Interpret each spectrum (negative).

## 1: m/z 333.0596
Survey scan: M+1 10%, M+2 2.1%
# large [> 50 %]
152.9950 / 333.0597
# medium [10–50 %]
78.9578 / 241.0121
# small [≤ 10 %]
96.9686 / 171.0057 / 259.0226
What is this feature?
Losses from the precursor: C6H12O6 to 152.9950. Ranked ion formulas (unconfirmed): C10H14N4O7P- (100% of fragment height). Top candidate: [M-H]- of C10H15N4O7P. Assuming C10H14N4O7P-: peaks explained: 241.0121 C7H6N4O4P-, 96.9686 H2O4P-, 78.9578 O3P-. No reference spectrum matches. Retention time: 9.8 min. Collision energy 30.

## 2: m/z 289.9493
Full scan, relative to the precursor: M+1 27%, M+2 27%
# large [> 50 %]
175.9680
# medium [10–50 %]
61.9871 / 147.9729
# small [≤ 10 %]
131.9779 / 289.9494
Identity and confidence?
Reads as inorganic or metal-containing ion. Estimated probability 0.80. Retention time: 9.8 min. Collision energy 30.

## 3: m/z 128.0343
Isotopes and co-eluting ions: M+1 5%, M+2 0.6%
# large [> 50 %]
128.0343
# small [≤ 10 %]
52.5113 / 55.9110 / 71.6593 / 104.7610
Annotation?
Tentative composition C5H6NO3-. This scan alone may not settle the call. Retention time: 9.8 min. Collision energy 30.

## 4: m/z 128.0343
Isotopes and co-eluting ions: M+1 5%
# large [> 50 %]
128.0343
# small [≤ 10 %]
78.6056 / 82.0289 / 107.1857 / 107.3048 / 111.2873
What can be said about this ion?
Tentative composition C5H6NO3-. This scan alone may not settle the call. Retention time: 9.7 min. Collision energy 30.

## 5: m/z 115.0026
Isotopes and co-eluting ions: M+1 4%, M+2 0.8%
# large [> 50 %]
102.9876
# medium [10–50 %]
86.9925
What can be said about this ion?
Tentative composition C4H3O4-. This scan alone may not settle the call. Some main peaks are unassigned, so the spectrum may be mixed. Retention time: 9.8 min. Collision energy 30.

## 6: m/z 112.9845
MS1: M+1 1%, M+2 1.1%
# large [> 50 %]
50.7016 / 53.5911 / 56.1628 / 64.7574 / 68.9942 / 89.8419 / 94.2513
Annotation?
The ion is C2F3O2-. This scan alone may not settle the call. Some main peaks are unassigned, so the spectrum may be mixed. Retention time: 9.7 min. Collision energy 30.

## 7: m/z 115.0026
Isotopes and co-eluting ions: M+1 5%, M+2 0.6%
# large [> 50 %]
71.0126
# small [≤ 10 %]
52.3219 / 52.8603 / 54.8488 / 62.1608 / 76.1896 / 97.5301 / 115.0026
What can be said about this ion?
Ion C4H3O4-, likely [M-H]- of C4H4O4; structure open. This scan alone may not settle the call. Estimated probability 0.74. Retention time: 9.7 min. Collision energy 30.
Possible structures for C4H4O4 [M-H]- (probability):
Fumaric acid, O=C(O)C=CC(=O)O (0.28)
3-hydroxy-4-oxobut-2-enoic acid, O=CC(O)=CC(=O)O (0.03)
something else (0.69)
Peak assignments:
71.0126 = C3H3O2- (loss of CO2)
115.0026 = C4H3O4- precursor

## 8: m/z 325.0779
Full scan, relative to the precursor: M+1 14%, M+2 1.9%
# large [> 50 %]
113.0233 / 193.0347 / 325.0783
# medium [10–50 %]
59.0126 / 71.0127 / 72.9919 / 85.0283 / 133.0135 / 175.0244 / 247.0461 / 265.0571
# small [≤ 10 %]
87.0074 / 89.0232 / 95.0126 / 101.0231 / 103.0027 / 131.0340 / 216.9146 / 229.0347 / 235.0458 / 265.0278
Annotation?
Losses from the precursor: C5H8O4 to 193.0347. Ranked ion formulas (unconfirmed): C12H13N4O7- (94% of fragment height). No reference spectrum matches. Retention time: 9.8 min. Collision energy 30.

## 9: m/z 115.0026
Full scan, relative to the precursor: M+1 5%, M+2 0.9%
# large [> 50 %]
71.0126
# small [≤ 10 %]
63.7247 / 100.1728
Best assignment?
Ion C4H3O4-, likely [M-H]- of C4H4O4; structure open. This scan alone may not settle the call. Estimated probability 0.74. Retention time: 9.7 min. Collision energy 30.
Possible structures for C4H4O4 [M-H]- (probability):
Fumaric acid, O=C(O)C=CC(=O)O (0.28)
3-hydroxy-4-oxobut-2-enoic acid, O=CC(O)=CC(=O)O (0.03)
something else (0.69)
Peak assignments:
71.0126 = C3H3O2- (loss of CO2)

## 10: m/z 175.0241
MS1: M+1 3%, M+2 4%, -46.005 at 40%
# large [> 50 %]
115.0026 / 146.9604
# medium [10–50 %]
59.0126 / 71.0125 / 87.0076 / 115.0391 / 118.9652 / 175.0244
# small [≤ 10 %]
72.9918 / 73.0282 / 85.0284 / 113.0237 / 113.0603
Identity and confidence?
The ion is C6H7O6-. Estimated probability 1.00. Retention time: 9.8 min. Collision energy 30.
Peak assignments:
59.0126 = C2H3O2-
71.0125 = C3H3O2-
72.9918 = C2HO3-
85.0284 = C4H5O2- (loss of C2H2O4)
87.0076 = C3H3O3- (loss of C3H4O3)
113.0237 = C5H5O3- (loss of CH2O3)
115.0026 = C4H3O4- (loss of C2H4O2)
175.0244 = C6H7O6- precursor

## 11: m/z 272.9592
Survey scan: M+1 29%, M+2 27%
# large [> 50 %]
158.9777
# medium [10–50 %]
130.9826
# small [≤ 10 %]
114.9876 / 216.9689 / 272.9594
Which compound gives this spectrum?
Reads as inorganic or metal-containing ion. Estimated probability 0.80. Retention time: 9.8 min. Collision energy 30.

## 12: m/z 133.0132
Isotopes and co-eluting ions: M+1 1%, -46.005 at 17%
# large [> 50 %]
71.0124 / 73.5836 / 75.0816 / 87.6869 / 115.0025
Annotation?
Tentative composition C4H5O5-. May be an in-source fragment. Estimated probability 0.54. Retention time: 9.8 min. Collision energy 30.
Peak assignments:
71.0124 = C3H3O2- (loss of CH2O3)
115.0025 = C4H3O4- (loss of H2O)

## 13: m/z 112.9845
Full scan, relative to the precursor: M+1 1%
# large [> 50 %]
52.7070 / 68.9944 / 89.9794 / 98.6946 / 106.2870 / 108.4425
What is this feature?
The ion is C2F3O2-. This scan alone may not settle the call. Some main peaks are unassigned, so the spectrum may be mixed. Retention time: 9.7 min. Collision energy 30.

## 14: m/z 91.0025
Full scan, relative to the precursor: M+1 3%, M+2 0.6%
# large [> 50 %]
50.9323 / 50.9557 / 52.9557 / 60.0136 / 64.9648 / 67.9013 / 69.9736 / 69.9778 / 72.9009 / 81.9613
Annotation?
Reads as inorganic or metal-containing ion. Estimated probability 0.65. Retention time: 9.6 min. Collision energy 30.

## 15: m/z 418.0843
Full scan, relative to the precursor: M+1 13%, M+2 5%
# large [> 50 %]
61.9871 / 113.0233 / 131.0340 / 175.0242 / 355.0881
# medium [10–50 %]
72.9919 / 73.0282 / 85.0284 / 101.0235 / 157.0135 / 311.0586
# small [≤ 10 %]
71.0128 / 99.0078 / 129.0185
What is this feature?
Ranked ion formulas (unconfirmed): C12H20NO15- (94% of fragment height). Assuming C12H20NO15-: fragment formulas: 311.0586 C10H15O11-, 175.0242 C6H7O6-, 157.0135 C6H5O5-, 131.0340 C5H7O4-, 129.0185 C5H5O4-, 113.0233 C5H5O3-, 101.0235 C4H5O3-, 99.0078 C4H3O3-, 85.0284 C4H5O2-, 73.0282 C3H5O2-, 72.9919 C2HO3-, 71.0128 C3H3O2-. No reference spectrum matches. Retention time: 9.7 min. Collision energy 30.

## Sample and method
Sample origin: Arabidopsis thaliana
Instrument: Thermo Q Exactive HF hybrid Orbitrap
Preparation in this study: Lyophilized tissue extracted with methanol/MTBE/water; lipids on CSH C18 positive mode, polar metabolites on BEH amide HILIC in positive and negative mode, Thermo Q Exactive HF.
Material: plant tissue
Method: HILIC amide, negative mode
Data set: Arabidopsis Nit1 knockout metabolomics
Accession: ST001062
